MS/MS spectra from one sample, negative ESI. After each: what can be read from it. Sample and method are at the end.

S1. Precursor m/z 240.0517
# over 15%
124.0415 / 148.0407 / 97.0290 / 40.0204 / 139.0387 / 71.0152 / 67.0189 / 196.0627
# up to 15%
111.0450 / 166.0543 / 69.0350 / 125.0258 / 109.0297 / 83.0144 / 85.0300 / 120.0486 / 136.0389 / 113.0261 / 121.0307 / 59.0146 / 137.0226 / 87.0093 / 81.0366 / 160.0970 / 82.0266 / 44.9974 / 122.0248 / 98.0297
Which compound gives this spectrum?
Losses from the precursor: CO2 to 196.0627. Fragments with one fitting formula: 109.0297 C6H5O2-, 85.0300 C4H5O2-, 83.0144 C4H3O2-, 69.0350 C4H5O-. RT = 1.1 min Energy setting: 30.

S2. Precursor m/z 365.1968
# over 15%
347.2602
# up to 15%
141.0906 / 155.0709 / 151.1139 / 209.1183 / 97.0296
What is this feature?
The ion is C20H29O6-. Another ion of the same compound would help confirm this. Some main peaks are unassigned, so the spectrum may be mixed. The spectrum may be mixed. RT = 1.2 min Energy setting: 30.

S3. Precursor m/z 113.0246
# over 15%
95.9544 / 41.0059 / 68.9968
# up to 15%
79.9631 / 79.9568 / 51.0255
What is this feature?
The ion is C5H5O3-. This scan alone may not settle the call. Some main peaks are unassigned, so the spectrum may be mixed. RT = 1.2 min Energy setting: 30.

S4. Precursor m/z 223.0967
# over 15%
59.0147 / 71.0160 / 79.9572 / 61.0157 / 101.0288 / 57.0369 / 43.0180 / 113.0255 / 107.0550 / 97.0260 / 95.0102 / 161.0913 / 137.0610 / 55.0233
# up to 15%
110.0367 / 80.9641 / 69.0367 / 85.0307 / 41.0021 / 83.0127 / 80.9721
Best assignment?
Tentative composition C12H15O4-. Some main peaks are unassigned, so the spectrum may be mixed. The spectrum may be mixed. RT = 1.2 min Energy setting: 30.

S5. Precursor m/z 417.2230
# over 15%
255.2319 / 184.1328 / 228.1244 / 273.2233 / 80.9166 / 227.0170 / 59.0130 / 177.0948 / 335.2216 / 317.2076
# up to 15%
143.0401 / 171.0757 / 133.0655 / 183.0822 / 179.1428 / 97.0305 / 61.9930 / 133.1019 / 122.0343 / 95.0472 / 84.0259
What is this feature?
Fragments with one fitting formula: 133.1019 C10H13-, 59.0130 C2H3O2-. RT = 1.2 min Energy setting: 30.

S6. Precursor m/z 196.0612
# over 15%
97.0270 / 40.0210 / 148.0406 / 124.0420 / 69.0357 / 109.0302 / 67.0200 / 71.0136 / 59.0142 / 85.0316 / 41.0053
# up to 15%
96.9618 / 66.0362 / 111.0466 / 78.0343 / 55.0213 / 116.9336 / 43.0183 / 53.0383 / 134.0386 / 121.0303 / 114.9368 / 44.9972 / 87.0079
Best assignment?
Tentative composition C9H10NO4-. This scan alone may not settle the call. Some main peaks are unassigned, so the spectrum may be mixed. RT = 1.1 min Energy setting: 30.

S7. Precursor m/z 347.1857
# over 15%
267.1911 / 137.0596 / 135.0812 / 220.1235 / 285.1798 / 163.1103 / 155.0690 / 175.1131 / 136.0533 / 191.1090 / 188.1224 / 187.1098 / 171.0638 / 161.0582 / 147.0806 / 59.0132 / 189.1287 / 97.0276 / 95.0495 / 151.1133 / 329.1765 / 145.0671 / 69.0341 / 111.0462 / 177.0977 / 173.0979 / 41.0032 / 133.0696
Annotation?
The ion is C20H27O5-. RT = 1.1 min Energy setting: 30.

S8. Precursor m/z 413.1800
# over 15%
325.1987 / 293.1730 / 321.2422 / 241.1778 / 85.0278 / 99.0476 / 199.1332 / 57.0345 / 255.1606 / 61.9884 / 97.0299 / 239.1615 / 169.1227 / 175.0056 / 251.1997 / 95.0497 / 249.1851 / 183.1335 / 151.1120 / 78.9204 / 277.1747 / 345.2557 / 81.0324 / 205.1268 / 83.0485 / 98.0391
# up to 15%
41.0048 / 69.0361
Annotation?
Fragments with one fitting formula: 97.0299 C5H5O2-, 57.0345 C3H5O-. RT = 1.2 min Energy setting: 30.

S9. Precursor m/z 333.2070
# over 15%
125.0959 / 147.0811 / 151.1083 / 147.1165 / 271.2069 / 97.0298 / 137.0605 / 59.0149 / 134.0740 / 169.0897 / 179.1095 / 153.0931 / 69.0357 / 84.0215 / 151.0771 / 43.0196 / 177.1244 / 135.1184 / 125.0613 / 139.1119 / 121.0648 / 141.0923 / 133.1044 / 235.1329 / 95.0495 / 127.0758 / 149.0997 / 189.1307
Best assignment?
C20H29O4-; most likely C20H30O4 as [M-H]-. No structure assigned. This scan alone may not settle the call. RT = 1.1 min Energy setting: 30.
Fragment ions: 43.0196: C2H3O-; 95.0495: C6H7O-; 97.0298: C5H5O2-; 125.0613: C7H9O2-; 127.0758: C7H11O2-; 134.0740: C9H10O-•; 135.1184: C10H15-; 137.0605: C8H9O2-; 139.1119: C9H15O-; 141.0923: C8H13O2-; 147.0811: C10H11O-; 151.0771: C9H11O2-; 153.0931: C9H13O2-; 235.1329: C14H19O3- (loss of C6H10O); 271.2069: C19H27O- (loss of CH2O3)

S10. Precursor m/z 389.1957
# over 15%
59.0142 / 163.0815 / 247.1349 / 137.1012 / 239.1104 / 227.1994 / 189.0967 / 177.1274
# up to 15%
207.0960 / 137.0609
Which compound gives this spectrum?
The ion is C20H30NaO6-. Another ion of the same compound would help confirm this. RT = 1.2 min Energy setting: 30.

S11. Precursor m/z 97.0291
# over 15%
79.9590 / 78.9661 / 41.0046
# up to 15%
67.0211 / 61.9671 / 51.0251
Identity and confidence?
The ion is C5H5O2-. May be an in-source fragment. Some main peaks are unassigned, so the spectrum may be mixed. RT = 1.1 min Energy setting: 30.

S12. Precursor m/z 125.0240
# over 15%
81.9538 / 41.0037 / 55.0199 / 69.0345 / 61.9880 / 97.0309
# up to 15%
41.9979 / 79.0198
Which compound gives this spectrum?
The ion is C6H5O3-. This scan alone may not settle the call. RT = 1.1 min Energy setting: 30.

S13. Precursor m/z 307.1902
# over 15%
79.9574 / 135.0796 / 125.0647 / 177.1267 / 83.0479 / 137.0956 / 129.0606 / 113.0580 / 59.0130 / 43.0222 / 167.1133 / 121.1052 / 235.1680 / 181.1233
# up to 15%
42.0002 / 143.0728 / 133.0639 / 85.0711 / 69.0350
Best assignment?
Tentative composition C18H27O4-. This scan alone may not settle the call. RT = 1.1 min Energy setting: 30.

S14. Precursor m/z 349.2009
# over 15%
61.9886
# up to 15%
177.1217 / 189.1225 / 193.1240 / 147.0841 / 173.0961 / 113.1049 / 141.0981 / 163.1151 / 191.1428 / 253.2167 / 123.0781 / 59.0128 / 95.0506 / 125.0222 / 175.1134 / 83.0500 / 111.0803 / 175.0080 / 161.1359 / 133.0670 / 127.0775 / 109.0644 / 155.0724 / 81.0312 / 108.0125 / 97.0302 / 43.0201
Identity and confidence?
Tentative composition C20H29O5-. This scan alone may not settle the call. Some main peaks are unassigned, so the spectrum may be mixed. RT = 1.1 min Energy setting: 30.

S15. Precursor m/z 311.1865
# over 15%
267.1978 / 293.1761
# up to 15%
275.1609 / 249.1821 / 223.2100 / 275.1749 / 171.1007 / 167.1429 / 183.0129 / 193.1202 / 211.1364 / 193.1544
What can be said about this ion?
Tentative composition C17H27O5-. Another ion of the same compound would help confirm this. RT = 1.1 min Energy setting: 30.
Fragment ions: 267.1978: C16H27O3- (loss of CO2); 293.1761: C17H25O4- (loss of H2O)

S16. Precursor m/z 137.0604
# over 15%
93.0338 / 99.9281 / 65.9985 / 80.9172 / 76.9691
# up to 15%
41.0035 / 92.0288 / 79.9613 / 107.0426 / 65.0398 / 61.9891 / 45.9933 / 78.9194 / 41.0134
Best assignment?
C8H9O2-; most likely C8H10O2 as [M-H]-. No structure assigned. RT = 1.1 min Energy setting: 30.
Possible structures for C8H10O2 [M-H]- (probability): 4-Hydroxyphenylethanol, OCCc1ccc(O)cc1 43%; something else 57%
Fragment ions: 41.0035: C2HO- (loss of C6H8O); 65.0398: C5H5- (loss of C3H4O2); 93.0338: C6H5O- (loss of C2H4O)

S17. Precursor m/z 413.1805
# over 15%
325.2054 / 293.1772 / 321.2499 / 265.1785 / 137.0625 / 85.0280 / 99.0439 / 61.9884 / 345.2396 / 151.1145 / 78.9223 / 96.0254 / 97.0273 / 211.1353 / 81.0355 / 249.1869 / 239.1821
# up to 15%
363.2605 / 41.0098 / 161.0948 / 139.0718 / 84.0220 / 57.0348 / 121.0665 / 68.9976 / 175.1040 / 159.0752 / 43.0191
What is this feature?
Fragments with one fitting formula: 121.0665 C8H9O-, 57.0348 C3H5O-, 43.0191 C2H3O-. RT = 1.2 min Energy setting: 30.

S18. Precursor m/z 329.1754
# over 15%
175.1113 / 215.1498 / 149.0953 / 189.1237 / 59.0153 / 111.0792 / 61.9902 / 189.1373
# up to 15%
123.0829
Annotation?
Tentative composition C20H25O4-. Another ion of the same compound would help confirm this. RT = 1.2 min Energy setting: 30.

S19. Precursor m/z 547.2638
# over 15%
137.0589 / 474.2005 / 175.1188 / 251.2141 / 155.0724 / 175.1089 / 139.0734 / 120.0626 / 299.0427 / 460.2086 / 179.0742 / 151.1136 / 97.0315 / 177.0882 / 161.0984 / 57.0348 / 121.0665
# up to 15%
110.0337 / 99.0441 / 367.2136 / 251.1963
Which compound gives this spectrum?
Fragments with one fitting formula: 151.1136 C10H15O-, 57.0348 C3H5O-. RT = 1.2 min Energy setting: 30.

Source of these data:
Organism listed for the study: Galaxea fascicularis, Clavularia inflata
Mass spectrometer: ABI Sciex 6600 TripleTOF
Material: whole coral holobiont
Treatment: control (27 °C)
Time: 72 h
Method: HILIC, negative mode
Run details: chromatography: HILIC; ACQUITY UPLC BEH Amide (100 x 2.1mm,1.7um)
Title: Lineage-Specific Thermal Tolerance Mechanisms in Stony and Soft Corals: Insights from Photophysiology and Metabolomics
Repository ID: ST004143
